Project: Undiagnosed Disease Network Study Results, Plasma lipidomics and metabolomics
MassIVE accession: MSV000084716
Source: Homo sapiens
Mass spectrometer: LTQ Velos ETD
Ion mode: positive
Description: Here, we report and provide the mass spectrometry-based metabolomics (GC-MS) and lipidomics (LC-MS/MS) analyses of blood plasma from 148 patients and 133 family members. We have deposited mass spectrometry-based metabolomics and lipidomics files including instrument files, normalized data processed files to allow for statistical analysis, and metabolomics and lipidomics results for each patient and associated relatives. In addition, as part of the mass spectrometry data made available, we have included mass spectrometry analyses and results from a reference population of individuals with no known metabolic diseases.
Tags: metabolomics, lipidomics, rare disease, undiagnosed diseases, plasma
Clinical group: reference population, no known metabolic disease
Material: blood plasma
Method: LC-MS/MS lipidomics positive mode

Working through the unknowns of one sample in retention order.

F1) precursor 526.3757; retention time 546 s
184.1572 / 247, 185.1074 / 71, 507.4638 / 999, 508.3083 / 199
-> Composition C26H55NO7P+; not identified further. The selected precursor is its M+2 isotope peak.

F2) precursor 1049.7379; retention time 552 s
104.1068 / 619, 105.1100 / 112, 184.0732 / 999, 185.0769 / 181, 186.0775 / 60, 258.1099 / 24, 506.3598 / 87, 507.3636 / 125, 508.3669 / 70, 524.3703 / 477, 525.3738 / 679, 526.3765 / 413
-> Composition C52H109N2O14P2+; not identified further. The selected precursor is its M+2 isotope peak.

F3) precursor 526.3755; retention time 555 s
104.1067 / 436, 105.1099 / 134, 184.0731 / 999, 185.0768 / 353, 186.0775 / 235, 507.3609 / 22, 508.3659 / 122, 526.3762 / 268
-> Ion formula probably C26H55NO7P+. The selected precursor is its M+2 isotope peak. Confidence 0.84.

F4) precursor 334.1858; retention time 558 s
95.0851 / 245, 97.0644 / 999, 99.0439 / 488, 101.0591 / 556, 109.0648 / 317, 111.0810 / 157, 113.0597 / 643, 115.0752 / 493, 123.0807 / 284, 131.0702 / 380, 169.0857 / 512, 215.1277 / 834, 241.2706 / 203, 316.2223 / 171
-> Ion formula probably C15H28NO7+. The call may need more than this one scan. Confidence 0.79.
Fragment ions: 215.1277 C11H19O4+; 169.0857 C9H13O3+; 131.0702 C6H11O3+; 123.0807 C8H11O+; 115.0752 C6H11O2+; 113.0597 C6H9O2+; 111.0810 C7H11O+; 109.0648 C7H9O+; 101.0591 C5H9O2+; 99.0439 C5H7O2+; 97.0644 C6H9O+; 95.0851 C7H11+

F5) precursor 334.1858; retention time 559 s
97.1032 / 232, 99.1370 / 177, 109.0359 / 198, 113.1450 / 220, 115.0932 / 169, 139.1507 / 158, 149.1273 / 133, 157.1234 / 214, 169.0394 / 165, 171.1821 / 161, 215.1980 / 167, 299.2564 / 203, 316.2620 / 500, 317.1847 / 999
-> Fragments with one fitting formula: 149.1273 C6H17N2O2+.

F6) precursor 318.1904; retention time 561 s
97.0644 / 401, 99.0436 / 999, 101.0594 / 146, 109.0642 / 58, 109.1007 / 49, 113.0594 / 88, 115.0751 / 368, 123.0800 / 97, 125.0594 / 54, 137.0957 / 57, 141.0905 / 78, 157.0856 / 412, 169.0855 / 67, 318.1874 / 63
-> C15H28NO6+; most likely C15H24O6 as [M+NH4]+. No structure assigned. Confidence 0.87.
Fragment ions: 318.1874 C15H28NO6+ precursor; 169.0855 C9H13O3+; 157.0856 C8H13O3+; 141.0905 C8H13O2+; 137.0957 C9H13O+; 125.0594 C7H9O2+; 123.0800 C8H11O+; 115.0751 C6H11O2+; 113.0594 C6H9O2+; 109.1007 C8H13+; 109.0642 C7H9O+; 101.0594 C5H9O2+; 99.0436 C5H7O2+; 97.0644 C6H9O+
Structure candidates for C15H24O6 [M+NH4]+, most likely first: 11% CC=COC1C(C2COC(C)(C)O2)OC2OC(C)(C)OC21; 89% not listed

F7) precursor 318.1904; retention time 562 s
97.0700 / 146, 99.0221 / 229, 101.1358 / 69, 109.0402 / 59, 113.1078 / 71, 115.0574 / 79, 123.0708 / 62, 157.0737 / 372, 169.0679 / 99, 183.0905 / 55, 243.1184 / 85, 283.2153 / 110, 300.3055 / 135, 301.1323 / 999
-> Composition C15H28NO6+; not identified further. A better scan would help confirm this. Some main peaks are unassigned, so the spectrum may be mixed.

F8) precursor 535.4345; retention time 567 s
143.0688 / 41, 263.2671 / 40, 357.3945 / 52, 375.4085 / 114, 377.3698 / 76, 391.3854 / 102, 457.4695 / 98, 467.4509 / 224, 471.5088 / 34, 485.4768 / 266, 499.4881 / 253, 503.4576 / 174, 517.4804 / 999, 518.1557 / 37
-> Ion formula probably C33H59O5+. A better scan would help confirm this. Some main peaks are unassigned, so the spectrum may be mixed.

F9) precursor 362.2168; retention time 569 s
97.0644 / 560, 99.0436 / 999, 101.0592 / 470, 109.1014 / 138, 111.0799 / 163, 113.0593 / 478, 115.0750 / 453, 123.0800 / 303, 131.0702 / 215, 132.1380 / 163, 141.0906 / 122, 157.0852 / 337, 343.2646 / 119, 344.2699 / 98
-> C17H32NO7+; most likely C17H28O7 as [M+NH4]+. No structure assigned. Confidence 0.79.
Fragment ions: 157.0852 C8H13O3+; 141.0906 C8H13O2+; 131.0702 C6H11O3+; 123.0800 C8H11O+; 115.0750 C6H11O2+; 113.0593 C6H9O2+; 111.0799 C7H11O+; 109.1014 C8H13+; 101.0592 C5H9O2+; 99.0436 C5H7O2+; 97.0644 C6H9O+

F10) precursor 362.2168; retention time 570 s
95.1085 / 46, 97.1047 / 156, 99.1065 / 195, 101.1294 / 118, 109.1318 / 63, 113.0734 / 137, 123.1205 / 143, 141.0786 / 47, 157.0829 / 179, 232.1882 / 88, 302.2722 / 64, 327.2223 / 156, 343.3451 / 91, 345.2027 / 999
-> Composition C17H32NO7+; not identified further. A better scan would help confirm this. Some main peaks are unassigned, so the spectrum may be mixed.

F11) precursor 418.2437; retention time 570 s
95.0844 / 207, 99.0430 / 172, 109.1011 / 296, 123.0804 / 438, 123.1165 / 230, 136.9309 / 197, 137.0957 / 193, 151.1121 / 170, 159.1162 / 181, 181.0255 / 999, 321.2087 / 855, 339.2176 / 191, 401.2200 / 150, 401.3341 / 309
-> Fragments with one fitting formula: 159.1162 C12H15+, 151.1121 C10H15O+, 123.1165 C9H15+, 123.0804 C8H11O+, 109.1011 C8H13+.

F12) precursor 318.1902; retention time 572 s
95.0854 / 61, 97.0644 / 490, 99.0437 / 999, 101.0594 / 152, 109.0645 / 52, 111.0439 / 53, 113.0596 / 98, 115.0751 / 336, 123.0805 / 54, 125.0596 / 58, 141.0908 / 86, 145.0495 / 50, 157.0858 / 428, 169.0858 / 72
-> C15H28NO6+; most likely C15H24O6 as [M+NH4]+. No structure assigned. Confidence 0.87.
Fragment ions: 169.0858 C9H13O3+; 157.0858 C8H13O3+; 145.0495 C6H9O4+; 141.0908 C8H13O2+; 125.0596 C7H9O2+; 123.0805 C8H11O+; 115.0751 C6H11O2+; 113.0596 C6H9O2+; 111.0439 C6H7O2+; 109.0645 C7H9O+; 101.0594 C5H9O2+; 99.0437 C5H7O2+; 97.0644 C6H9O+; 95.0854 C7H11+
Structure candidates for C15H24O6 [M+NH4]+, most likely first: 11% CC=COC1C(C2COC(C)(C)O2)OC2OC(C)(C)OC21; 89% not listed

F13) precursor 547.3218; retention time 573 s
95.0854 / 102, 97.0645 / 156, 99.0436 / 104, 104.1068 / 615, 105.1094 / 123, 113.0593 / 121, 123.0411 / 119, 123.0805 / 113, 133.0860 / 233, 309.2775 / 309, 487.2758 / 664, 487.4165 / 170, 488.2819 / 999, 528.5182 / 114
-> Fragments with one fitting formula: 133.0860 C6H13O3+, 123.0805 C8H11O+, 104.1068 C5H14NO+, 95.0854 C7H11+. Tentative formulas, best first: C26H47N2O10+ (score 0.09, explains 76%).

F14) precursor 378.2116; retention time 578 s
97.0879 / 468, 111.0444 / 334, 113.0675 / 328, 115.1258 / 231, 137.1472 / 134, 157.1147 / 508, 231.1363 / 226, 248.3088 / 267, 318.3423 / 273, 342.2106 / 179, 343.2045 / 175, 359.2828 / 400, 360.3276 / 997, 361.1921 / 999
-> Fragments with one fitting formula: 111.0444 C6H7O2+.

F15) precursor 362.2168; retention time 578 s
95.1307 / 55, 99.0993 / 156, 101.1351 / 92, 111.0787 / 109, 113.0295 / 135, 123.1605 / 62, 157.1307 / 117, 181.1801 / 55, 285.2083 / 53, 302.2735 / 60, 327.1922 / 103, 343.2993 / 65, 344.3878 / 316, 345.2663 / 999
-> Composition C17H32NO7+; not identified further. A better scan would help confirm this. Some main peaks are unassigned, so the spectrum may be mixed.

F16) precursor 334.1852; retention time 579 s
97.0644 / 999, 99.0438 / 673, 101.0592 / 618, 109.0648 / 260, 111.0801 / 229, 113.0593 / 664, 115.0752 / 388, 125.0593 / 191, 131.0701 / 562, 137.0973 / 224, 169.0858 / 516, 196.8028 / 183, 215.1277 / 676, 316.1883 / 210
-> C15H28NO7+; most likely C15H24O7 as [M+NH4]+. No structure assigned. A better scan would help confirm this. Confidence 0.73.
Fragment ions: 215.1277 C11H19O4+; 169.0858 C9H13O3+; 131.0701 C6H11O3+; 125.0593 C7H9O2+; 115.0752 C6H11O2+; 113.0593 C6H9O2+; 111.0801 C7H11O+; 109.0648 C7H9O+; 101.0592 C5H9O2+; 99.0438 C5H7O2+; 97.0644 C6H9O+

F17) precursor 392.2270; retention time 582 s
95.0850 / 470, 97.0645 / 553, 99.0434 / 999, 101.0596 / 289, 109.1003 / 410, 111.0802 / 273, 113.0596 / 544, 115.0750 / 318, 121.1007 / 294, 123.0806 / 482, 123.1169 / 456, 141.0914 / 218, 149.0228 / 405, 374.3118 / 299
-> Ion formula probably C18H34NO8+. A better scan would help confirm this. Confidence 0.76.
Fragment ions: 149.0228 C8H5O3+; 141.0914 C8H13O2+; 123.1169 C9H15+; 123.0806 C8H11O+; 121.1007 C9H13+; 115.0750 C6H11O2+; 113.0596 C6H9O2+; 111.0802 C7H11O+; 109.1003 C8H13+; 101.0596 C5H9O2+; 99.0434 C5H7O2+; 97.0645 C6H9O+; 95.0850 C7H11+

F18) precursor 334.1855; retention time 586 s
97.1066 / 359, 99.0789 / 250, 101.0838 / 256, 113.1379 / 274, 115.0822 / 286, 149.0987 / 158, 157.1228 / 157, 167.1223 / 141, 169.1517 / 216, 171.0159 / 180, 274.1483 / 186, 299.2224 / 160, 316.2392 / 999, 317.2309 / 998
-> Composition C15H28NO7+; not identified further. A better scan would help confirm this. Some main peaks are unassigned, so the spectrum may be mixed.

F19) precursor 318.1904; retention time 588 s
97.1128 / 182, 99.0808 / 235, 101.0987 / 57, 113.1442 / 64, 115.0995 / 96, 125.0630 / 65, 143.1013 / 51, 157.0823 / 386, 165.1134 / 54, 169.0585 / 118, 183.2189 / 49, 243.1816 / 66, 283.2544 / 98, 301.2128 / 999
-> Composition C15H28NO6+; not identified further. A better scan would help confirm this. Some main peaks are unassigned, so the spectrum may be mixed.

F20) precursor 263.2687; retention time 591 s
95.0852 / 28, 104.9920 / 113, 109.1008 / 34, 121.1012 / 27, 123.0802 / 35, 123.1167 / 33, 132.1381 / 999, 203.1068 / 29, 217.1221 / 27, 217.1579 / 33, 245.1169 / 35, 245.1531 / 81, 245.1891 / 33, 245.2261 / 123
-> Ion formula probably C14H35N2O2+. Confidence 0.74.
Fragment ions: 132.1381 C7H18NO+

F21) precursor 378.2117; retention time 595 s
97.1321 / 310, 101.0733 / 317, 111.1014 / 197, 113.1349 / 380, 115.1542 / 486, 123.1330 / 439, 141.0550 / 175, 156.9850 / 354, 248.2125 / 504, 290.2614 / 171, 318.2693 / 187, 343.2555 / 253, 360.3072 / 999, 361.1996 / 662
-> Fragments with one fitting formula: 141.0550 C7H9O3+.

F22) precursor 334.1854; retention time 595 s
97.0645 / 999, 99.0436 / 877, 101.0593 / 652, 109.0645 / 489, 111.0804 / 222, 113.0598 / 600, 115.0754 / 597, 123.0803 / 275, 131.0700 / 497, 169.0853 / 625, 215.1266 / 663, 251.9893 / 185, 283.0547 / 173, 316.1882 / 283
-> C15H28NO7+; most likely C15H24O7 as [M+NH4]+. No structure assigned. A better scan would help confirm this. Confidence 0.73.
Fragment ions: 215.1266 C11H19O4+; 169.0853 C9H13O3+; 131.0700 C6H11O3+; 123.0803 C8H11O+; 115.0754 C6H11O2+; 113.0598 C6H9O2+; 111.0804 C7H11O+; 109.0645 C7H9O+; 101.0593 C5H9O2+; 99.0436 C5H7O2+; 97.0645 C6H9O+

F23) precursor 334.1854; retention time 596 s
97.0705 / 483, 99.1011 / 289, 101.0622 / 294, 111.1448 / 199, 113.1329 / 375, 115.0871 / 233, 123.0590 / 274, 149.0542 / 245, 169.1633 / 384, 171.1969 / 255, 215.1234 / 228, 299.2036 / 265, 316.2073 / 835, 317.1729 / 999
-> Ion formula probably C15H28NO7+. A better scan would help confirm this. Some main peaks are unassigned, so the spectrum may be mixed.

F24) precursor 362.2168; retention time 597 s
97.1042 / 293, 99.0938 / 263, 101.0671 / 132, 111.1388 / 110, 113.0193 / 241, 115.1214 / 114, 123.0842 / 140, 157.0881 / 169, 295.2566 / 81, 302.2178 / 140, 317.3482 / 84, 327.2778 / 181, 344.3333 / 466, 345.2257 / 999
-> Composition C17H32NO7+; not identified further. A better scan would help confirm this. Some main peaks are unassigned, so the spectrum may be mixed.

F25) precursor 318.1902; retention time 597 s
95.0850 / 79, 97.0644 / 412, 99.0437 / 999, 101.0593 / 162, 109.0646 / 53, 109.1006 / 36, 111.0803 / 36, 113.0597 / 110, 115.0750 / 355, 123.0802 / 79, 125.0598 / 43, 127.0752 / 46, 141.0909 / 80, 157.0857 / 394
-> C15H28NO6+; most likely C15H24O6 as [M+NH4]+. No structure assigned. Confidence 0.88.
Fragment ions: 157.0857 C8H13O3+; 141.0909 C8H13O2+; 127.0752 C7H11O2+; 125.0598 C7H9O2+; 123.0802 C8H11O+; 115.0750 C6H11O2+; 113.0597 C6H9O2+; 109.0646 C7H9O+; 101.0593 C5H9O2+; 99.0437 C5H7O2+; 97.0644 C6H9O+; 95.0850 C7H11+
Structure candidates for C15H24O6 [M+NH4]+, most likely first: 11% CC=COC1C(C2COC(C)(C)O2)OC2OC(C)(C)OC21; 89% not listed

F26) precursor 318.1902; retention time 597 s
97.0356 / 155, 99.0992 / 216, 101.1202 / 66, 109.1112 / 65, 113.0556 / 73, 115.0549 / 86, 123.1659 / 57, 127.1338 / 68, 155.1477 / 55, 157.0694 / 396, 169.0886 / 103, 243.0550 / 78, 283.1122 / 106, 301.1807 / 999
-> Composition C15H28NO6+; not identified further. A better scan would help confirm this. Some main peaks are unassigned, so the spectrum may be mixed.

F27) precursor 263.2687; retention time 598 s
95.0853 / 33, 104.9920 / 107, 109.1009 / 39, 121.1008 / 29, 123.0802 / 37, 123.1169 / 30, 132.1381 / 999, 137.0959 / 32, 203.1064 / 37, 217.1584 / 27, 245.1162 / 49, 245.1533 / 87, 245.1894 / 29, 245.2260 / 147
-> Ion formula probably C14H35N2O2+. Confidence 0.74.
Fragment ions: 132.1381 C7H18NO+

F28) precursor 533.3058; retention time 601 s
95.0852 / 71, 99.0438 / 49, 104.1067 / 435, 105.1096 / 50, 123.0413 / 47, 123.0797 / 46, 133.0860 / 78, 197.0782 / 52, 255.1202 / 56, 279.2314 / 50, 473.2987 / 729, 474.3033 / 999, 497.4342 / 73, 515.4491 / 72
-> Ion formula probably C28H46NaO8+. A better scan would help confirm this. Some main peaks are unassigned, so the spectrum may be mixed.

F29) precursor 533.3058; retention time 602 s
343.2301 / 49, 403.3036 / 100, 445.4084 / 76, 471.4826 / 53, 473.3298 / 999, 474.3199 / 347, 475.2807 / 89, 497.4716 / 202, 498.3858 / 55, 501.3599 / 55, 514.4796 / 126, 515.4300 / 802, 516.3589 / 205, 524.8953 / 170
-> Ion formula probably C28H46NaO8+. A better scan would help confirm this. Some main peaks are unassigned, so the spectrum may be mixed.
